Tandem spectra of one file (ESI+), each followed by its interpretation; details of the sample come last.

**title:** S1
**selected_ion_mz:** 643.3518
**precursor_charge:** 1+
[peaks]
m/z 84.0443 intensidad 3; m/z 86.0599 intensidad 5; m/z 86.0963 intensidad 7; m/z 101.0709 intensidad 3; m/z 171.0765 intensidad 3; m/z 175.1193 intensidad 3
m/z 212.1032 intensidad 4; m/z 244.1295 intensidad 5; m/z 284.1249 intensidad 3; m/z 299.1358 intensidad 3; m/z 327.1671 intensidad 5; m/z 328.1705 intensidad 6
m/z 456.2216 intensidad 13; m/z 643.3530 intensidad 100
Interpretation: By mass alone: 171.0765 C7H11N2O3+, 101.0709 C4H9N2O+, 86.0963 C5H12N+, 86.0599 C4H8NO+, 84.0443 C4H6NO+. It comes off at 3.8 min.

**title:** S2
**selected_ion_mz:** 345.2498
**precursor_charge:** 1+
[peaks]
m/z 72.0807 intensidad 12 <C4H10N+>; m/z 84.0807 intensidad 43 <C5H10N+>; m/z 91.0541 intensidad 11 <C7H7+>; m/z 119.0490 intensidad 9 <C8H7O+>; m/z 129.1021 intensidad 100 <C6H13N2O+>; m/z 136.0756 intensidad 55 <C8H10NO+>
m/z 147.1128 intensidad 4; m/z 182.0811 intensidad 3; m/z 183.1492 intensidad 5 <C10H19N2O+>; m/z 228.1705 intensidad 20 <C11H22N3O2+>; m/z 229.1546 intensidad 5 <C11H21N2O3+>; m/z 246.1811 intensidad 21 <C11H24N3O3+>
m/z 256.1654 intensidad 2; m/z 345.2497 intensidad 19 <C16H33N4O4+ (precursor)>
Interpretation: Tentatively Val-Lys-Val, CC(C)C(N)C(=O)NC(CCCCN)C(=O)NC(C(=O)O)C(C)C or a related isomer (C16H32N4O4, [M+H]+). It comes off at 3.2 min.
Candidates for C16H32N4O4 [M+H]+, with the chance of each: Val-Lys-Val, CC(C)C(N)C(=O)NC(CCCCN)C(=O)NC(C(=O)O)C(C)C (0.40); not listed (0.60)

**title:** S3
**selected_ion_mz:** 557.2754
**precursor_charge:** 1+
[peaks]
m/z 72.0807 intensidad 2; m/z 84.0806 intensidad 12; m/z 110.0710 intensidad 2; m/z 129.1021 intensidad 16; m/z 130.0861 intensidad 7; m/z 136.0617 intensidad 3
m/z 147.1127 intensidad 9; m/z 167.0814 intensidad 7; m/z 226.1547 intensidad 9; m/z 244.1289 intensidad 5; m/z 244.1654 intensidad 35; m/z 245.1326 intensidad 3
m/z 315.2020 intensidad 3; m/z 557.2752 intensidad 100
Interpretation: By mass alone: 167.0814 C8H11N2O2+, 147.1127 C6H15N2O2+, 136.0617 C5H6N5+, 130.0861 C6H12NO2+, 129.1021 C6H13N2O+, 110.0710 C5H8N3+, 84.0806 C5H10N+, 72.0807 C4H10N+. Ranked ion formulas (unconfirmed): C32H37N4O5+ 0.16. It comes off at 3.8 min.

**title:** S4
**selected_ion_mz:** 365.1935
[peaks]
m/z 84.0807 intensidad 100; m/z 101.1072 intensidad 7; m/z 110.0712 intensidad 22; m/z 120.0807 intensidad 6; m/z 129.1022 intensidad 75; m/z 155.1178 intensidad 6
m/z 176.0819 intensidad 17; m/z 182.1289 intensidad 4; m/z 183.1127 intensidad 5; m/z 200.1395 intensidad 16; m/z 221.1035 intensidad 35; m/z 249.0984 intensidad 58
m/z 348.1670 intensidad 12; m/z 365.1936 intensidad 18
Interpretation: Precursor loses NH3 to 348.1670. Ranked ion formulas (unconfirmed): C16H25N6O4+ 0.56. Top candidate: [M+H]+ of C16H24N6O4. Under C16H25N6O4+: fragments: 348.1670 C16H22N5O4+, 249.0984 C11H13N4O3+, 221.1035 C10H13N4O2+, 200.1395 C9H18N3O2+, 183.1127 C9H15N2O2+, 176.0819 C9H10N3O+, 155.1178 C8H15N2O+, 129.1022 C6H13N2O+, 120.0807 C8H10N+, 110.0712 C5H8N3+, 101.1072 C5H13N2+, 84.0807 C5H10N+. It comes off at 3.4 min.

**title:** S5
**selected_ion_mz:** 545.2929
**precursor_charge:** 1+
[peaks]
m/z 74.0600 intensidad 24 <C3H8NO+>; m/z 119.0815 intensidad 27 <C4H11N2O2+>; m/z 195.0766 intensidad 9 <C9H11N2O3+>; m/z 215.1391 intensidad 100 <C10H19N2O3+>; m/z 216.1425 intensidad 63; m/z 230.1137 intensidad 50 <C9H16N3O4+>
m/z 231.1170 intensidad 31 <C18H15+>; m/z 298.1762 intensidad 8 <C14H24N3O4+>; m/z 299.1794 intensidad 12; m/z 316.1870 intensidad 27 <C14H26N3O5+>; m/z 317.1902 intensidad 39; m/z 331.1614 intensidad 34 <C13H23N4O6+>
m/z 332.1646 intensidad 46; m/z 528.2857 intensidad 53
Interpretation: C23H41N6O9+; most likely C23H40N6O9 as [M+H]+. No structure assigned. It comes off at 3.6 min.
Candidates for C23H40N6O9 [M+H]+, with the chance of each: CC(C)C(NC(=O)C1CCCN1C(=O)C(NC(=O)C(CCC(N)=O)NC(=O)C(N)C(C)O)C(C)O)C(=O)O (in silico) (0.13); not listed (0.87)

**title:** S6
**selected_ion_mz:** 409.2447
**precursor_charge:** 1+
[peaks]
m/z 70.0650 intensidad 6 <C4H8N+>; m/z 72.0807 intensidad 9 <C4H10N+>; m/z 84.0807 intensidad 42 <C5H10N+>; m/z 86.0963 intensidad 5 <C5H12N+>; m/z 95.0603 intensidad 6 <C5H7N2+>; m/z 110.0712 intensidad 9 <C5H8N3+>
m/z 122.0712 intensidad 13 <C6H8N3+>; m/z 129.1021 intensidad 100 <C6H13N2O+>; m/z 150.0662 intensidad 8 <C7H8N3O+>; m/z 228.1706 intensidad 24 <C11H22N3O2+>; m/z 235.1554 intensidad 8 <C12H19N4O+>; m/z 263.1501 intensidad 10 <C13H19N4O2+>
m/z 310.1762 intensidad 15 <C15H24N3O4+>; m/z 409.2459 intensidad 17 <C20H33N4O5+ (precursor)>
Interpretation: Tentatively Val-Lys-Tyr, CC(C)C(N)C(=O)NC(CCCCN)C(=O)NC(Cc1ccc(O)cc1)C(=O)O or a related isomer (C20H32N4O5, [M+H]+). It comes off at 3.0 min.
Candidates for C20H32N4O5 [M+H]+, with the chance of each: Val-Lys-Tyr, CC(C)C(N)C(=O)NC(CCCCN)C(=O)NC(Cc1ccc(O)cc1)C(=O)O (0.65); Lys-Val-Tyr, CC(C)C(NC(=O)C(N)CCCCN)C(=O)NC(Cc1ccc(O)cc1)C(=O)O (0.04); not listed (0.31)

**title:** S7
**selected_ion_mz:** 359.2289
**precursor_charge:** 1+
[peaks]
m/z 70.0650 intensidad 11 <C4H8N+>; m/z 72.0806 intensidad 24 <C4H10N+>; m/z 84.0443 intensidad 16 <C4H6NO+>; m/z 84.0807 intensidad 12 <C5H10N+>; m/z 86.0963 intensidad 70 <C5H12N+>; m/z 91.0541 intensidad 12 <C7H7+>
m/z 129.1022 intensidad 7 <C6H13N2O+>; m/z 130.0497 intensidad 53 <C5H8NO3+>; m/z 147.0763 intensidad 100 <C5H11N2O3+>; m/z 185.1647 intensidad 30 <C10H21N2O+>; m/z 213.1596 intensidad 15 <C11H21N2O2+>; m/z 216.1230 intensidad 6 <C10H18NO4+>
m/z 238.0531 intensidad 31; m/z 246.1449 intensidad 19 <C10H20N3O4+>
Interpretation: C16H31N4O5+; most likely C16H30N4O5 as [M+H]+. No structure assigned. It comes off at 3.5 min.
Candidates for C16H30N4O5 [M+H]+, with the chance of each: Val-Leu-Gln, CC(C)CC(NC(=O)C(N)C(C)C)C(=O)NC(CCC(N)=O)C(=O)O (0.21); Val-Ile-Gln, CCC(C)C(NC(=O)C(N)C(C)C)C(=O)NC(CCC(N)=O)C(=O)O (0.12); not listed (0.67)

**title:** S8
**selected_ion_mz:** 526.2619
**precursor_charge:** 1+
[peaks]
m/z 86.0965 intensidad 22 <C5H12N+>; m/z 110.0714 intensidad 100 <C5H8N3+>; m/z 111.0747 intensidad 28; m/z 127.0867 intensidad 12 <C6H11N2O+>; m/z 129.1024 intensidad 34 <C6H13N2O+>; m/z 226.1553 intensidad 10 <C11H20N3O2+>
m/z 227.1142 intensidad 37 <C9H15N4O3+>; m/z 228.1175 intensidad 25; m/z 229.1192 intensidad 16 <C11H13N6+>; m/z 244.1659 intensidad 33 <C11H22N3O3+>; m/z 301.1876 intensidad 27 <C13H25N4O4+>; m/z 372.2250 intensidad 25 <C18H32N2O6+•>
m/z 439.2205 intensidad 16; m/z 510.2577 intensidad 65
Interpretation: Tentatively CC(C)CC(NC(=O)CNC(=O)C(N)CCC(=O)O)C(=O)NC(Cc1cnc[nH]1)C(=O)NC(C)C(=O)O or a related isomer (C22H35N7O8, [M+H]+). It comes off at 3.1 min.
Candidates for C22H35N7O8 [M+H]+, with the chance of each: CC(C)CC(NC(=O)CNC(=O)C(N)CCC(=O)O)C(=O)NC(Cc1cnc[nH]1)C(=O)NC(C)C(=O)O (0.15); not listed (0.85)

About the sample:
Organism: Bifidobacterium longum
MS platform: Orbitrap Fusion Lumos
Preparation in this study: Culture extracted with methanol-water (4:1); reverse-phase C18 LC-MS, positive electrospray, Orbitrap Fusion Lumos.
Extract: methanol-water (4:1)
Time: 8 hours
Treatment: GR-7 (bile salt hydrolase inhibitor) with cholic acid and deoxycholic acid
Material: culture
Method: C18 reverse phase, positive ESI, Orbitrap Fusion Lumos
Study: Bile salt hydrolase Inhibitor (GR-7) and Cholic acid (CA)/Deoxycholic Acid (DCA) treated Bifidobacterium Samples
